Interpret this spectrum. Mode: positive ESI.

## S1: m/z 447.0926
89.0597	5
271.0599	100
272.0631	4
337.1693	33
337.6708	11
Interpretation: Neutral losses: C6H8O6 to 271.0599. Likely formula C21H18O11 ([M+H]+, ion C21H19O11+). Class: Flavonoids. Confidence 0.70. RT 3.1 min.
Chance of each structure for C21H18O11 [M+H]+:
apigenin-7-O-glucuronide, O=C(O)C1OC(Oc2cc(O)c3c(=O)cc(-c4ccc(O)cc4)oc3c2)C(O)C(O)C1O (0.18)
baicalin, O=C(O)C1OC(Oc2cc3oc(-c4ccccc4)cc(=O)c3c(O)c2O)C(O)C(O)C1O (0.05)
not listed (0.77)

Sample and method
Sample origin: Mus musculus
Mass spectrometer: Q Exactive
Sample metadata: strain: C57BL/6N; method: C18 reverse phase, positive mode, Q Exactive; health: healthy; material: serum; extract: methanol-water (4:1); treatment: control (no sleep deprivation)
Title: ONR Primary - plasma
MassIVE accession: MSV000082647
